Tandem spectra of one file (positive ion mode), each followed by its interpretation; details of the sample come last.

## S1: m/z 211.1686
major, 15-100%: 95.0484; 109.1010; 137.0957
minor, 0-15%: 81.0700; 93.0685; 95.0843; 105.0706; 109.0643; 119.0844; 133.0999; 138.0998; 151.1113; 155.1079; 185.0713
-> Ion C13H23O2+, likely [M+H]+ of C13H22O2; structure open. (p = 0.84). tR 3.6 min.
Assigned peaks: 81.0700 = C6H9+ (loss of C7H14O2); 93.0685 = C7H9+ (loss of C6H14O2); 95.0484 = C6H7O+ (loss of C7H16O); 95.0843 = C7H11+ (loss of C6H12O2); 109.0643 = C7H9O+ (loss of C6H14O); 109.1010 = C8H13+ (loss of C5H10O2); 133.0999 = C10H13+ (loss of C3H10O2); 137.0957 = C9H13O+ (loss of C4H10O); 151.1113 = C10H15O+ (loss of C3H8O)

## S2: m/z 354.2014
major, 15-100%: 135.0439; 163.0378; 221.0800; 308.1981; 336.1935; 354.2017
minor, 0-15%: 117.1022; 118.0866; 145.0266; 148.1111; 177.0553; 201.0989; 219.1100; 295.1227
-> Ranked ion formulas (unconfirmed): C17H28N3O5+ (51% of fragment height). The first would be C17H27N3O5 as [M+H]+. Assuming C17H28N3O5+: fragment formulas: 221.0800 C12H13O4+, 163.0378 C9H7O3+, 148.1111 C10H14N+, 135.0439 C8H7O2+, 118.0866 C5H12NO2+, 117.1022 C5H13N2O+. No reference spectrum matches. tR 2.1 min.

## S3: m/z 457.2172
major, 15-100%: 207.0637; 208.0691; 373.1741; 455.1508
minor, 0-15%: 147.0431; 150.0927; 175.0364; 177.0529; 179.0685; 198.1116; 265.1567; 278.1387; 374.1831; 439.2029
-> Ion C21H33N2O9+, likely [M+H]+ of C21H32N2O9; structure open. (p = 0.85). tR 2.0 min.
Assigned peaks: 147.0431 = C9H7O2+; 177.0529 = C10H9O3+; 179.0685 = C10H11O3+; 198.1116 = C10H16NO3+; 207.0637 = C11H11O4+; 265.1567 = C19H21O+ (loss of C2H12N2O8); 373.1741 = C20H25N2O5+ (loss of CH8O4); 374.1831 = C20H26N2O5+•
Structure candidates for C21H32N2O9 [M+H]+, most likely first: COc1cc(C=CC(=O)NCCCCNCC(=O)C(O)C(O)C(O)CO)cc(OC)c1O (in silico) 0.21; not listed 0.79

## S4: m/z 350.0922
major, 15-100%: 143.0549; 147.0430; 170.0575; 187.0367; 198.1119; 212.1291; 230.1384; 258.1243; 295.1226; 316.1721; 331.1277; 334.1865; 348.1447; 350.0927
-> Formula: undetermined. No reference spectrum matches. tR 1.9 min.

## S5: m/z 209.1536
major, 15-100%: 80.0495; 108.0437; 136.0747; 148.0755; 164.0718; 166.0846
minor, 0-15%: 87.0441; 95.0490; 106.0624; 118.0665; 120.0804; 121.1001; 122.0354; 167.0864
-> Fragments with one fitting formula: 87.0441 C4H7O2+. Formula: undetermined. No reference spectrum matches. tR 2.5 min.

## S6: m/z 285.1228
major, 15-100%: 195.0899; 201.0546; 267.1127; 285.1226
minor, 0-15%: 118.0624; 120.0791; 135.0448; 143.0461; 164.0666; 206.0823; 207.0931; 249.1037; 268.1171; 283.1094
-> Ion formula C16H17N2O3+; adduct and structure open. This scan alone may not settle the call. tR 2.9 min.

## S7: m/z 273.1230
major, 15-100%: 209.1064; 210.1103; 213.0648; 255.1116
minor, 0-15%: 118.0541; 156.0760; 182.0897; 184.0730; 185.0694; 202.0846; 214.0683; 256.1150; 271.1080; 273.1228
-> Tentative composition C15H17N2O3+. This ion alone may not settle the call. (p = 0.62). tR 3.1 min.
Assigned peaks: 185.0694 = C11H9N2O+ (loss of C4H8O2); 202.0846 = C12H12NO2+ (loss of C3H5NO); 209.1064 = C14H13N2+ (loss of CH2O2 + H2O); 213.0648 = C12H9N2O2+ (loss of C3H8O); 255.1116 = C15H15N2O2+ (loss of H2O); 273.1228 = precursor

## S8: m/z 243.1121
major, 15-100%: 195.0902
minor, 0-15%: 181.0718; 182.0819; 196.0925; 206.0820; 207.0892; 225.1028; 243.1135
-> Ranked ion formulas (unconfirmed): C14H15N2O2+ (41% of fragment height). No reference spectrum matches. tR 3.2 min.

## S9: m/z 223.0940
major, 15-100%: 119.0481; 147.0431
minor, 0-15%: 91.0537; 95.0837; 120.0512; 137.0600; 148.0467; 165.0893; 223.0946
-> Ion C10H16NaO4+, likely [M+Na]+ of C10H16O4; structure open. tR 3.4 min.

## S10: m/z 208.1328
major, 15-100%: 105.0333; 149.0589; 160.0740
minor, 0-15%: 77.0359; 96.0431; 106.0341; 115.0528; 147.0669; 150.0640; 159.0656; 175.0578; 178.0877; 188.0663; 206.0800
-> Tentative composition C12H18NO2+. This spectrum alone may not be enough to confirm it. (p = 0.82). tR 1.5 min.
Assigned peaks: 96.0431 = C5H6NO+ (loss of C7H12O); 105.0333 = C7H5O+ (loss of C5H13NO); 149.0589 = C9H9O2+ (loss of C3H9N); 160.0740 = C10H10NO+ (loss of C2H8O)
Structure candidates for C12H18NO2 [M]+, most likely first: Benzoylcholine, C[N+](C)(C)CCOC(=O)c1ccccc1 0.48; not listed 0.52

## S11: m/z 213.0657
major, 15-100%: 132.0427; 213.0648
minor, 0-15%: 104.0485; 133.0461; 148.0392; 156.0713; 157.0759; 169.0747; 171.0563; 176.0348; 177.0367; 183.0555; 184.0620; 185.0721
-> Mass differences fit CO2 to 169.0747. Fragments with one fitting formula: 104.0485 C7H6N+. Formula: undetermined. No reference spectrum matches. tR 1.8 min.

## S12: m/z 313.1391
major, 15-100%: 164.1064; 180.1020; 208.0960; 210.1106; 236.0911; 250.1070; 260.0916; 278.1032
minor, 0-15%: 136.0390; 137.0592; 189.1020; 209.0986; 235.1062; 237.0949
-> Ion C14H21N2O6+, likely [M+H]+ of C14H20N2O6; structure open. (p = 0.75). tR 3.1 min.
Assigned peaks: 136.0390 = C7H6NO2+ (loss of C7H15NO4); 137.0592 = C8H9O2+ (loss of C6H12N2O4); 164.1064 = C10H14NO+ (loss of C4H7NO5); 189.1020 = C11H13N2O+ (loss of C3H8O5); 208.0960 = C11H14NO3+ (loss of C3H7NO3); 210.1106 = C11H16NO3+ (loss of C3H5NO3); 235.1062 = C12H15N2O3+ (loss of C2H6O3); 236.0911 = C12H14NO4+ (loss of C2H7NO2); 250.1070 = C13H16NO4+ (loss of CH5NO2)

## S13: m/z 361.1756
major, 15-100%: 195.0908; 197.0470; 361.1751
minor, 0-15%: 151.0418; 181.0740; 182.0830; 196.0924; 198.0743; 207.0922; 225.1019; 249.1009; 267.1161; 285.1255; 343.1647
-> Tentative composition C19H25N2O5+. This ion alone may not settle the call. (p = 0.70). tR 2.1 min.
Assigned peaks: 182.0830 = C12H10N2+•; 195.0908 = C13H11N2+ (loss of C6H14O5); 197.0470 = C12H7NO2+•; 198.0743 = C9H12NO4+ (loss of C10H13NO); 225.1019 = C14H13N2O+ (loss of C5H12O4); 249.1009 = C16H13N2O+ (loss of C3H12O4); 343.1647 = C19H23N2O4+ (loss of H2O); 361.1751 = precursor

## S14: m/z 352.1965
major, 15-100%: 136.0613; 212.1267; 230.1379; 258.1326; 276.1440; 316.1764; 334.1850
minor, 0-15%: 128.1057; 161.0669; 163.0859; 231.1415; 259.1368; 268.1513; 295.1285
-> Mass differences fit H2O to 334.1850. Fragments with one fitting formula: 136.0613 C5H6N5+. Ranked ion formulas (unconfirmed): C16H26N5O4+ (79% of fragment height). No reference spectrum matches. tR 1.7 min.

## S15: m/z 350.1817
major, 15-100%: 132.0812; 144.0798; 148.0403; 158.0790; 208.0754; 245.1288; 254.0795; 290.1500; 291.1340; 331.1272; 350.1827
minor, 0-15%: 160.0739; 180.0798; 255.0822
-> Fragments with one fitting formula: 144.0798 C10H10N+. Formula: undetermined. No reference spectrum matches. tR 3.0 min.

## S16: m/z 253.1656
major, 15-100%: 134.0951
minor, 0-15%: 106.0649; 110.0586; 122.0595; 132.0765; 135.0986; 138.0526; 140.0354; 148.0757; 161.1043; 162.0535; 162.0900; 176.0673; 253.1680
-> Fragments with one fitting formula: 134.0951 C9H12N+, 122.0595 C7H8NO+, 106.0649 C7H8N+. Ranked ion formulas (unconfirmed): C12H21N4O2+ (45% of fragment height). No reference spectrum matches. tR 1.8 min.

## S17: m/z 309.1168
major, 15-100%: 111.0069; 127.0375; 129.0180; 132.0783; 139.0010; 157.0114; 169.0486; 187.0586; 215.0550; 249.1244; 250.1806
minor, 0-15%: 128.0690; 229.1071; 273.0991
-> Fragments with one fitting formula: 129.0180 C5H5O4+. Formula: undetermined. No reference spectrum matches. tR 1.3 min.

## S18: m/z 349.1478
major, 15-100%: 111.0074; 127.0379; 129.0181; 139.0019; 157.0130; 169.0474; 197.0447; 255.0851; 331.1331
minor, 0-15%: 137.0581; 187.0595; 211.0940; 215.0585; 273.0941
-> Fragments with one fitting formula: 157.0130 C6H5O5+, 129.0181 C5H5O4+, 111.0074 C5H3O3+. Formula: undetermined. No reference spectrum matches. tR 3.1 min.

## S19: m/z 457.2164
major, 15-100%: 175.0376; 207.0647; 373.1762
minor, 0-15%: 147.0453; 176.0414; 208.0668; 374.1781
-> Ion C21H33N2O9+, likely [M+H]+ of C21H32N2O9; structure open. (p = 0.90). tR 2.8 min.
Assigned peaks: 175.0376 = C10H7O3+; 207.0647 = C11H11O4+
Structure candidates for C21H32N2O9 [M+H]+, most likely first: COc1cc(C=CC(=O)NCCCCNCC(=O)C(O)C(O)C(O)CO)cc(OC)c1O (in silico) 0.21; not listed 0.79

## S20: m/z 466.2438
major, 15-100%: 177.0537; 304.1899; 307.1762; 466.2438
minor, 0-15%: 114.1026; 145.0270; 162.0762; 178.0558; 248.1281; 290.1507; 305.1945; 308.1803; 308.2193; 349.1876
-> Tentative composition C24H36NO8+. This scan alone may not settle the call. (p = 0.82). tR 2.7 min.
Assigned peaks: 145.0270 = C9H5O2+; 177.0537 = C10H9O3+; 290.1507 = C17H22O4+•; 304.1899 = C18H26NO3+ (loss of C6H10O5); 307.1762 = C17H25NO4+•; 308.2193 = C18H30NO3+ (loss of C6H6O5); 466.2438 = precursor

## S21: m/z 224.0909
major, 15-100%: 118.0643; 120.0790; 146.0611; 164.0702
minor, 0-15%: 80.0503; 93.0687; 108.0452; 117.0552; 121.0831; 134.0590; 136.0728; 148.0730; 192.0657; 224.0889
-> Mass differences fit C2H4O2 to 164.0702. Fragments with one fitting formula: 118.0643 C8H8N+, 93.0687 C7H9+. Formula: undetermined. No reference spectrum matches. tR 2.0 min.

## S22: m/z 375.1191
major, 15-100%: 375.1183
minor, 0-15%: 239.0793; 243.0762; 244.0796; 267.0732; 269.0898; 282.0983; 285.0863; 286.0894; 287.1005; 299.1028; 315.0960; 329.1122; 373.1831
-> Mass differences fit CH2O2 to 329.1122, C5H8O4 to 243.0762. Formula: undetermined. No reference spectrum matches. tR 2.7 min.

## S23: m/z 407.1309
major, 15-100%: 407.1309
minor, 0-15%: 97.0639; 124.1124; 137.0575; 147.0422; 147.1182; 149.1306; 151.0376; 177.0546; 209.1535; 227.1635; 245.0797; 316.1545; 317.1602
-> Tentative composition C18H24NaO9+. tR 3.4 min.

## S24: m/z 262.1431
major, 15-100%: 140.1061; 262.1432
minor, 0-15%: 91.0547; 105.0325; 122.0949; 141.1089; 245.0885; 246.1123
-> Ranked ion formulas (unconfirmed): C15H20NO3+ (42% of fragment height). Assuming C15H20NO3+: peaks explained: 140.1061 C8H14NO+, 122.0949 C8H12N+, 105.0325 C7H5O+, 91.0547 C7H7+. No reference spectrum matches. tR 3.1 min.

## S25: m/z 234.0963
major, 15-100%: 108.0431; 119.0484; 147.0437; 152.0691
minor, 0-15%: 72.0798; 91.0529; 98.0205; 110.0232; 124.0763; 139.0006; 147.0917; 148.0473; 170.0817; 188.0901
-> Ion C9H16NO6+, likely [M+H]+ of C9H15NO6; structure open. tR 1.2 min.

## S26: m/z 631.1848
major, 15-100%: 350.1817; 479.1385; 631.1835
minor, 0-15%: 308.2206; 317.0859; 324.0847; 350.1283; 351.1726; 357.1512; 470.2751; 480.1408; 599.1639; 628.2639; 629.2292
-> Tentative composition C25H36NaO17+. tR 3.0 min.

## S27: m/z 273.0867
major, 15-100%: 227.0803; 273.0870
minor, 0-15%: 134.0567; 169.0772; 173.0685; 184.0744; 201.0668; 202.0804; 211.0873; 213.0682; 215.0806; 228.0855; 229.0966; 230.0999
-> Ion C14H13N2O4+, likely [M+H]+ of C14H12N2O4; structure open. (p = 0.86). tR 1.7 min.
Assigned peaks: 184.0744 = C12H10NO+ (loss of C2H3NO3); 215.0806 = C12H11N2O2+ (loss of C2H2O2); 227.0803 = C13H11N2O2+ (loss of CH2O2); 229.0966 = C13H13N2O2+ (loss of CO2); 273.0870 = precursor

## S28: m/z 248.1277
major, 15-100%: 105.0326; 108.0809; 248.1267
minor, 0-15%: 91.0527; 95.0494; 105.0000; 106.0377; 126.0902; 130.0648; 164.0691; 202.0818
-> Tentative composition C14H18NO3+. (p = 0.67). tR 3.1 min.
Assigned peaks: 95.0494 = C6H7O+ (loss of C8H11NO2); 105.0326 = C7H5O+ (loss of C7H13NO2); 108.0809 = C7H10N+ (loss of C7H8O3); 126.0902 = C7H12NO+ (loss of C7H6O2); 248.1267 = precursor

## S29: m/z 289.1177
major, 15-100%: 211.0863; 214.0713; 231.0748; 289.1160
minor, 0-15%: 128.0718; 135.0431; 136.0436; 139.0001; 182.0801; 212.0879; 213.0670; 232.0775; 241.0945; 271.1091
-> Ion C15H17N2O4+, likely [M+H]+ of C15H16N2O4; structure open. This scan alone may not settle the call. (p = 0.91). tR 1.7 min.
Assigned peaks: 135.0431 = C8H7O2+ (loss of C7H10N2O2); 182.0801 = C9H12NO3+ (loss of C6H5NO); 211.0863 = C13H11N2O+ (loss of C2H6O3); 231.0748 = C12H11N2O3+ (loss of C3H6O); 289.1160 = precursor
Structure candidates for C15H16N2O4 [M+H]+, most likely first: OCC(O)C(O)C(O)c1nccc2c1[nH]c1ccccc12 (in silico) 0.14; not listed 0.86

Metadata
Source given for the study: food metagenome
MS platform: maXis
Study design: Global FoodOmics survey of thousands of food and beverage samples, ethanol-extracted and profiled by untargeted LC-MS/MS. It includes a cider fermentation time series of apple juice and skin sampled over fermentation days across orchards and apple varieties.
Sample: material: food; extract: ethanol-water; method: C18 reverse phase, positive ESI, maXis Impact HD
Data set: GFOP - Food - Plate1-26;28
